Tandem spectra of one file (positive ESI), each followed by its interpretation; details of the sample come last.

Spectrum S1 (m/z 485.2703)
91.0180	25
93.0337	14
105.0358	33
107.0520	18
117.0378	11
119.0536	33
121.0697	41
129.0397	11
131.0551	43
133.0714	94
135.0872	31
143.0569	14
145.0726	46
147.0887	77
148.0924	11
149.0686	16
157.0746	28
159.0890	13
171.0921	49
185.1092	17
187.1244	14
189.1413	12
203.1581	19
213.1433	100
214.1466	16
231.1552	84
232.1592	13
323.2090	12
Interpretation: Low-mass fragments fit 171.0921 C11H11N2+, 93.0337 C6H5O+. Formula: undetermined. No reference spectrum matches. It comes off at 3.1 min.

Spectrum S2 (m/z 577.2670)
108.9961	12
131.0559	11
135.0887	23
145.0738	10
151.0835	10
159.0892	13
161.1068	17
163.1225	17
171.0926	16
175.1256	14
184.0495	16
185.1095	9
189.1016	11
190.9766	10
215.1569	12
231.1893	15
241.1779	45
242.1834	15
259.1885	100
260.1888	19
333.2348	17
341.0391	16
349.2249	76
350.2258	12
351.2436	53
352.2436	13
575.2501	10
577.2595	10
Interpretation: Low-mass fragments fit 163.1225 C10H15N2+, 161.1068 C10H13N2+. Formula: undetermined. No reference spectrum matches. It comes off at 3.4 min.

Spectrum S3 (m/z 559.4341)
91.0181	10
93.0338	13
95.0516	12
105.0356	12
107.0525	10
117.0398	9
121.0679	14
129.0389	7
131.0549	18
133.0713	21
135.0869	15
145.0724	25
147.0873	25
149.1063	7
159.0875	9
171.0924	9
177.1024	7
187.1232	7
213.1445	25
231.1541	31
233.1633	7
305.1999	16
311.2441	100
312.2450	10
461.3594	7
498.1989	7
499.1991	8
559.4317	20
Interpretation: Low-mass fragments fit 93.0338 C6H5O+. Formula: undetermined. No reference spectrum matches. It comes off at 4.4 min.

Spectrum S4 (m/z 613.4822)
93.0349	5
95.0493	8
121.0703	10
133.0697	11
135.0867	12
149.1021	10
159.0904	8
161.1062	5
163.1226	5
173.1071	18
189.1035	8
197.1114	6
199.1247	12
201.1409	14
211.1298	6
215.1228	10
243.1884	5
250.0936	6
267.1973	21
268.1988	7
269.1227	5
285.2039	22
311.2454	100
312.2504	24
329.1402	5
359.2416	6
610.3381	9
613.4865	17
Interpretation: Low-mass fragments fit 173.1071 C11H13N2+, 163.1226 C10H15N2+, 95.0493 C6H7O+. Formula: undetermined. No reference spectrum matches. It comes off at 4.8 min.

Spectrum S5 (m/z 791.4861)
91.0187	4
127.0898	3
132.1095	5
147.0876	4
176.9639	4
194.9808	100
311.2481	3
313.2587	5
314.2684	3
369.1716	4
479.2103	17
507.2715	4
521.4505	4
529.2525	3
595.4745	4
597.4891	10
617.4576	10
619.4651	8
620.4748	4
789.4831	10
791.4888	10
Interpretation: Tentative composition C42H73NaO10P+. It comes off at 5.9 min.
Peak assignments: 194.9808 C6H5NaO4P+ | 597.4891 C39H65O4+ | 617.4576 C41H61O4+

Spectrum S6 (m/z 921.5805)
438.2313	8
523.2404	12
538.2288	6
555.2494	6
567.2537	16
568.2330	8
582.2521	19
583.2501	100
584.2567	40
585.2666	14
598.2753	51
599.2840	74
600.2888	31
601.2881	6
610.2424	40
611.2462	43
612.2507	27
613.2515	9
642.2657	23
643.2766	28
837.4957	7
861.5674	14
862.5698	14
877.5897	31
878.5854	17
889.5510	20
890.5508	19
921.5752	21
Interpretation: Neutral losses: CH4O to 889.5510, CO2 to 877.5897. Formula: undetermined. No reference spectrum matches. It comes off at 8.6 min.

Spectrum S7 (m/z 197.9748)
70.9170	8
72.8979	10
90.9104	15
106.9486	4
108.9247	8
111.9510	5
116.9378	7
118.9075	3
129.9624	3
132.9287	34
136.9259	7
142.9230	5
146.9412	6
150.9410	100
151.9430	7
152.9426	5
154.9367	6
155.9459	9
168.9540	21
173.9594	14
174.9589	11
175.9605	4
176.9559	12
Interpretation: Reads as inorganic or metal-containing ion. It comes off at 9.8 min.

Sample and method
Source: Pseudo-nitzschia multistriata
Acquired on: impact HD
Study design: and exo-metabolomes of different Pseudo-nitzschia multistriata diatom strains were profiled by LC-MS/MS. Cell pellets (endometabolome) and culture medium extracts (exometabolome) from many strains were analysed, together with medium blanks and QC runs.
Material: cells (endometabolome)
Study: Pseudo-nitzschia multistriata
Keywords: Pseudo-nitzschia, Natural Products, Endometabolome, Exometabolome
MassIVE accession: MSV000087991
